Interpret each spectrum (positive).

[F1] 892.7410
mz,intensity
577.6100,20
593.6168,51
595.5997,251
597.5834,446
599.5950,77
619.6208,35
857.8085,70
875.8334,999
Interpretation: Best ion formula, uncertain: C57H98NO6+. Some main peaks are unassigned, so the spectrum may be mixed. Eluted at 26.0 min.

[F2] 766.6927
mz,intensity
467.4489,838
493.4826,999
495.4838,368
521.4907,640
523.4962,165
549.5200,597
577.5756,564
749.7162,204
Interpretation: Ion formula C47H92NO6+; adduct and structure open. A better scan would help confirm this. Eluted at 26.6 min.

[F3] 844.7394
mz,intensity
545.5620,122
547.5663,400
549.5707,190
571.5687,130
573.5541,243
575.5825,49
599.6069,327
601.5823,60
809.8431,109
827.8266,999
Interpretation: Ion formula C53H98NO6+; adduct and structure open. A better scan would help confirm this. Some main peaks are unassigned, so the spectrum may be mixed. Eluted at 26.8 min.

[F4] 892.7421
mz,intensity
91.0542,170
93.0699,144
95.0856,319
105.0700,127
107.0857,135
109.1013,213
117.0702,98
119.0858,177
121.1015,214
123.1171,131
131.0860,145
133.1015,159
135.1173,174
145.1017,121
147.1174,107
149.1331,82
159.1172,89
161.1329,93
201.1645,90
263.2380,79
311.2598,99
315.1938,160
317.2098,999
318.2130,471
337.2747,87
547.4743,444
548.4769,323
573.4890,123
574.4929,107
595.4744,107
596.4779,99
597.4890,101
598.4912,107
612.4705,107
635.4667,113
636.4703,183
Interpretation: Ion formula C57H98NO6+; adduct and structure open. Class: Glycerolipids. Eluted at 26.4 min.
Fragment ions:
- 635.4667: C41H63O5+
- 597.4890: C39H65O4+
- 595.4744: C39H63O4+
- 573.4890: C37H65O4+
- 547.4743: C35H63O4+
- 337.2747: C21H37O3+
- 311.2598: C19H35O3+
- 263.2380: C18H31O+
- 201.1645: C15H21+
- 161.1329: C12H17+
- 159.1172: C12H15+
- 149.1331: C11H17+
- 147.1174: C11H15+
- 145.1017: C11H13+
- 135.1173: C10H15+
- 133.1015: C10H13+
- 131.0860: C10H11+
- 123.1171: C9H15+
- 121.1015: C9H13+
- 119.0858: C9H11+
- 117.0702: C9H9+
- 109.1013: C8H13+
- 107.0857: C8H11+
- 105.0700: C8H9+
- 95.0856: C7H11+
- 93.0699: C7H9+
- 91.0542: C7H7+

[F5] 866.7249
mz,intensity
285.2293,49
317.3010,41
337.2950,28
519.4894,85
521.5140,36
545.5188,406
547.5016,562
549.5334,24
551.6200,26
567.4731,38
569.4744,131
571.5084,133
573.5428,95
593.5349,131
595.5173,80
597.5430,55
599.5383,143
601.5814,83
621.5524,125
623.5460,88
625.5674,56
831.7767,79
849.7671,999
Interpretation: Best ion formula, uncertain: C55H96NO6+. Eluted at 26.2 min.

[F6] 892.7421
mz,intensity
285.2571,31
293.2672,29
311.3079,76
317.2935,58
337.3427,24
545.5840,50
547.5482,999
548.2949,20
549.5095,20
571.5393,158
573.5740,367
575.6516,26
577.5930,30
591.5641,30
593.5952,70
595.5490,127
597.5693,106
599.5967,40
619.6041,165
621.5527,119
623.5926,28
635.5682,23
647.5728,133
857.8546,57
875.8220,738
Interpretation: Best ion formula, uncertain: C57H98NO6+. Eluted at 26.4 min.

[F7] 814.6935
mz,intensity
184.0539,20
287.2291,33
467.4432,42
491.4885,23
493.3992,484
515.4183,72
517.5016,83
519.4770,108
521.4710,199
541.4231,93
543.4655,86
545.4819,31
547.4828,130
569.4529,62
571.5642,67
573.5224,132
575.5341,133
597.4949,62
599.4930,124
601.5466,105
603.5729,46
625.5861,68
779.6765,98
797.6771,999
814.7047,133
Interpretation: Best ion formula, uncertain: C51H92NO6+. Eluted at 26.0 min.

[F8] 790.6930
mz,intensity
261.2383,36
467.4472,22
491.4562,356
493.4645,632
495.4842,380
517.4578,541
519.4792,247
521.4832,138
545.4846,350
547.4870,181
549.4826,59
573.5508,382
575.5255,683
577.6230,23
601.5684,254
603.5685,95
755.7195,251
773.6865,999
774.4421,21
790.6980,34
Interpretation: Ion formula C49H92NO6+; adduct and structure open. Class: Glycerolipids. A better scan would help confirm this. Eluted at 26.2 min.
Fragment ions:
- 790.6980: C49H92NO6+ (precursor)
- 773.6865: C49H91NO5+•
- 575.5255: C34H71O6+
- 573.5508: C38H71NO2+•
- 519.4792: C34H63O3+
- 493.4645: C32H61O3+

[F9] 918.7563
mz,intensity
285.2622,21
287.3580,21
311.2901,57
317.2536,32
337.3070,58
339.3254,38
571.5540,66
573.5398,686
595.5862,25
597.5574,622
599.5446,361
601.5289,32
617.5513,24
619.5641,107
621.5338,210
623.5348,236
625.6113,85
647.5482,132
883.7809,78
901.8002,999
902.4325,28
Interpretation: Best ion formula, uncertain: C59H100NO6+. Eluted at 26.4 min.

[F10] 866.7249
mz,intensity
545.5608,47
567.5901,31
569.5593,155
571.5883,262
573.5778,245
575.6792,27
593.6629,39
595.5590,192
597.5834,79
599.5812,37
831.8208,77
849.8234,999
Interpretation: Best ion formula, uncertain: C55H96NO6+. A better scan would help confirm this. Some main peaks are unassigned, so the spectrum may be mixed. Eluted at 26.0 min.

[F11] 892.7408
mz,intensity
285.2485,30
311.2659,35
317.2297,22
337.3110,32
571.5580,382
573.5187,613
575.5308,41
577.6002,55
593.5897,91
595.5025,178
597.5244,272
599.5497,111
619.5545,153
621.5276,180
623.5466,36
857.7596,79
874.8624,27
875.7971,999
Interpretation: Best ion formula, uncertain: C57H98NO6+. A better scan would help confirm this. Eluted at 26.2 min.

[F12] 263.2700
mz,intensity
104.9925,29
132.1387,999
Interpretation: Best ion formula, uncertain: C14H35N2O2+. Eluted at 26.3 min.
Fragment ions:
- 132.1387: C7H18NO+ (C7H17NO lost)

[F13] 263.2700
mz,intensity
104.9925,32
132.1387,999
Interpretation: Best ion formula, uncertain: C14H35N2O2+. Eluted at 25.9 min.
Fragment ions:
- 132.1387: C7H18NO+ (C7H17NO lost)

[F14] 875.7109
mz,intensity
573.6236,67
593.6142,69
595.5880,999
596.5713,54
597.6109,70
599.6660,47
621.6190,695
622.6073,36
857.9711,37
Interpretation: Ion formula C55H96NaO6+; adduct and structure open. A better scan would help confirm this. Eluted at 26.8 min.

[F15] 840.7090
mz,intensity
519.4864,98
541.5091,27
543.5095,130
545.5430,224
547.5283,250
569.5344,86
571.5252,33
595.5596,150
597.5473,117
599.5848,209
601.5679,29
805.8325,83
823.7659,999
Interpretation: Ion formula C53H94NO6+; adduct and structure open. A better scan would help confirm this. Some main peaks are unassigned, so the spectrum may be mixed. Eluted at 25.9 min.

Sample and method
Instrument: LTQ Velos ETD
Run type: pooled QC
Method: LC-MS/MS lipidomics positive mode
Project: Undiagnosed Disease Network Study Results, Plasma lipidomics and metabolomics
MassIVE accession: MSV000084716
